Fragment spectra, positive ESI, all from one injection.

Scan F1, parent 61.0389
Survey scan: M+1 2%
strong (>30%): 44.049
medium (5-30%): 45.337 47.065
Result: Ion formula CH5N2O+; adduct and structure open. This scan alone may not settle the call. Much of the strong signal is not assigned to this ion. Eluted at 1.7 min. Collision energy 20.

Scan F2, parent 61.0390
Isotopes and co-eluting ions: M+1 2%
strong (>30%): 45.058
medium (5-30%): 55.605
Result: Best ion formula, uncertain: CH5N2O+. This scan alone may not settle the call. Much of the strong signal is not assigned to this ion. Eluted at 1.7 min. Collision energy 20.

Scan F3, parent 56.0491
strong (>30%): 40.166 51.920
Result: Best ion formula, uncertain: C3H6N+. May be an in-source fragment. Eluted at 1.7 min. Collision energy 20.

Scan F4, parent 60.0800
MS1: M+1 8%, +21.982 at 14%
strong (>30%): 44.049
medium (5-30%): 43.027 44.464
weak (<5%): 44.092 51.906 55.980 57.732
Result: Best ion formula, uncertain: C3H10N+. May be an in-source fragment. Eluted at 1.7 min. Collision energy 20.

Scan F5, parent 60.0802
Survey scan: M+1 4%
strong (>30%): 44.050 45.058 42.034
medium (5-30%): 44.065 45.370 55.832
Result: Ion formula C3H10N+; adduct and structure open. This scan alone may not settle the call. Eluted at 1.7 min. Collision energy 20.
Ranked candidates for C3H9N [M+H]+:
14% Trimethylamine, CN(C)C
13% Isopropylamine, CC(C)N
7% Ethylmethylamine, CCNC
4% Propylamine, CCCN
62% other

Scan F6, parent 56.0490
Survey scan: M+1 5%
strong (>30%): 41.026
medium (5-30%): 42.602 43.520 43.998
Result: Best ion formula, uncertain: C3H6N+. May be an in-source fragment. Eluted at 1.7 min. Collision energy 20.

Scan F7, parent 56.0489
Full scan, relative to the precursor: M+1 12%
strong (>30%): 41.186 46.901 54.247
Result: Best ion formula, uncertain: C3H6N+. May be an in-source fragment. Much of the strong signal is not assigned to this ion. Eluted at 1.8 min. Collision energy 20.

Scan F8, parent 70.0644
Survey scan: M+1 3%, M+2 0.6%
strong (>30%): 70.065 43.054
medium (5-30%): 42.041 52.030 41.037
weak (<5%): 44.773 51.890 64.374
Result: Mass differences fit HCN to 43.054. Best ion formula, uncertain: C4H8N+. Eluted at 1.8 min. Collision energy 20.

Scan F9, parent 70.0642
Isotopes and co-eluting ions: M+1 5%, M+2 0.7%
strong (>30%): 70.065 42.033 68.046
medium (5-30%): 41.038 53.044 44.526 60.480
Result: Mass differences fit C2H4 to 42.033. Ion C4H8N+, likely [M+H]+ of C4H7N; structure open. This scan alone may not settle the call. Eluted at 1.8 min. Collision energy 20.
Ranked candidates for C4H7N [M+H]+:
14% 1-Pyrroline, C1=NCCC1
4% 1-vinylaziridine, C=CN1CC1
3% 2-methylcyclopropan-1-imine, CC1CC1=N
79% other

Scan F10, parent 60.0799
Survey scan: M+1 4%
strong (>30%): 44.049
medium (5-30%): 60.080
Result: Best ion formula, uncertain: C3H10N+. Eluted at 1.8 min. Collision energy 20.
Ranked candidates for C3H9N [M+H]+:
43% Trimethylamine, CN(C)C
8% Isopropylamine, CC(C)N
4% Ethylmethylamine, CCNC
45% other

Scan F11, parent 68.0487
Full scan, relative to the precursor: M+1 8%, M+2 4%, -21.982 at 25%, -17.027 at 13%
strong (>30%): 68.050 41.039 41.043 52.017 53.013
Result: Mass differences fit HCN to 41.039. Best ion formula, uncertain: C4H6N+. Eluted at 1.9 min. Collision energy 20.
Ranked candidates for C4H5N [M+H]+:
17% Pyrrole, c1cc[nH]c1
83% other

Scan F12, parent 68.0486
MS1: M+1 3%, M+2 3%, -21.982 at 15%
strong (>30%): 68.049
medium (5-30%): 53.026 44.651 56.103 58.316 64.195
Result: Best ion formula, uncertain: C4H6N+. This scan alone may not settle the call. Eluted at 1.9 min. Collision energy 20.

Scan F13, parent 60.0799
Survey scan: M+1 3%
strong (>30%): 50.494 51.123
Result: Ion formula C3H10N+; adduct and structure open. May be an in-source fragment. Much of the strong signal is not assigned to this ion. Eluted at 1.9 min. Collision energy 20.

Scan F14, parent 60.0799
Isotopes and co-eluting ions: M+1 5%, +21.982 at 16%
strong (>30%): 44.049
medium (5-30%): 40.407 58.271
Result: Ion C3H10N+, likely [M+H]+ of C3H9N; structure open. This scan alone may not settle the call. Eluted at 2.0 min. Collision energy 20.
Ranked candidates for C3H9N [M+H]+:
30% Isopropylamine, CC(C)N
20% Trimethylamine, CN(C)C
13% Ethylmethylamine, CCNC
8% Propylamine, CCCN
29% other

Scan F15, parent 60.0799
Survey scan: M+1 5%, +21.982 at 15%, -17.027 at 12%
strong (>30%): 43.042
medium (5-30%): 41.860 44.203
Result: Ion formula C3H10N+; adduct and structure open. This scan alone may not settle the call. Eluted at 2.0 min. Collision energy 20.

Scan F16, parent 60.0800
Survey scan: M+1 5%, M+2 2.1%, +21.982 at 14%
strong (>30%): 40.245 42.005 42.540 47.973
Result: Ion formula C3H10N+; adduct and structure open. This scan alone may not settle the call. Much of the strong signal is not assigned to this ion. Eluted at 2.0 min. Collision energy 20.

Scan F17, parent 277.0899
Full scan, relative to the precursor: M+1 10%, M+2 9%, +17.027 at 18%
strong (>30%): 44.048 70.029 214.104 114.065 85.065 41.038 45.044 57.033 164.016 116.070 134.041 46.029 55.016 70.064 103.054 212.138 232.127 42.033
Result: Fragments with one fitting formula: 70.029 C3H4NO+, 44.048 C2H6N+, 41.038 C3H5+. Formula: undetermined. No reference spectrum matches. Eluted at 2.0 min. Collision energy 20.

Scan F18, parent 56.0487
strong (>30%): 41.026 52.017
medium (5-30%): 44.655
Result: Best ion formula, uncertain: C3H6N+. May be an in-source fragment. Eluted at 2.0 min. Collision energy 20.

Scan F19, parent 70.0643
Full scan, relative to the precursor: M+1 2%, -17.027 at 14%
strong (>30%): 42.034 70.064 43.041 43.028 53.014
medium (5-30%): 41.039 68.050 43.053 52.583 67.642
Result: Mass differences fit HCN to 43.053, C2H4 to 42.034. Ion C4H8N+, likely [M+H]+ of C4H7N; structure open. This scan alone may not settle the call. Eluted at 2.0 min. Collision energy 20.
Ranked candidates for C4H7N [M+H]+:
14% 1-Pyrroline, C1=NCCC1
8% Butyronitrile, CCCC#N
78% other

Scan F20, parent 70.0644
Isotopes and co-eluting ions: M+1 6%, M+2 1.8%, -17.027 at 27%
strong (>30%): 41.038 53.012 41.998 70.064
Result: Best ion formula, uncertain: C4H8N+. Much of the strong signal is not assigned to this ion. Eluted at 2.1 min. Collision energy 20.

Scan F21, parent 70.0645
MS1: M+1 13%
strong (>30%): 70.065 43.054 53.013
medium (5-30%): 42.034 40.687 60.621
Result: Mass differences fit HCN to 43.054, C2H4 to 42.034. Ion formula C4H8N+; adduct and structure open. This scan alone may not settle the call. Eluted at 2.1 min. Collision energy 20.

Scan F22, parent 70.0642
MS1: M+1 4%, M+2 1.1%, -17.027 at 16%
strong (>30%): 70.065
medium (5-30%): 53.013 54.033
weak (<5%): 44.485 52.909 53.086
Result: Best ion formula, uncertain: C4H8N+. Eluted at 2.1 min. Collision energy 20.

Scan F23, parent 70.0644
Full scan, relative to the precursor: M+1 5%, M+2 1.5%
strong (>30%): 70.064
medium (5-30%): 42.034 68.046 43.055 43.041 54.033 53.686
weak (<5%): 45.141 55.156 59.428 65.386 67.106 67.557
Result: Mass differences fit HCN to 43.055, C2H4 to 42.034. Best ion formula, uncertain: C4H8N+. May be an in-source fragment. Eluted at 2.1 min. Collision energy 20.

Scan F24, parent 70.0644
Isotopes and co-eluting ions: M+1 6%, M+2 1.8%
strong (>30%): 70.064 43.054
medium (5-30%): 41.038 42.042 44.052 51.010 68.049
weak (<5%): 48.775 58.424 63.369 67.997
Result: Mass differences fit HCN to 43.054. Ion formula C4H8N+; adduct and structure open. Eluted at 2.1 min. Collision energy 20.

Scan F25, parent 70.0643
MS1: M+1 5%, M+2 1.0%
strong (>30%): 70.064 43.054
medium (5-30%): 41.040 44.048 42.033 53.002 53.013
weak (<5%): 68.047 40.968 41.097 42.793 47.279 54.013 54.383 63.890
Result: Mass differences fit HCN to 43.054, C2H4 to 42.033. Ion C4H8N+, likely [M+H]+ of C4H7N; structure open. Eluted at 2.1 min. Collision energy 20.

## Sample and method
Sample origin: Homo sapiens
Acquired on: Bruker TIMS tof MS
Study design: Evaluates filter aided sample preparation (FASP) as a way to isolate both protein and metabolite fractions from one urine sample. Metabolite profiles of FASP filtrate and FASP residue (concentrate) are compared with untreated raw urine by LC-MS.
Run details: extract: FASP filtrate; material: urine; chromatography: Reversed phase; Bruker Intensity Solo 1.8 C18-2 (2.1 × 100 mm 1.8 μm 90 Å); factor: Metabolite peak Area; sample source: Urine
Title: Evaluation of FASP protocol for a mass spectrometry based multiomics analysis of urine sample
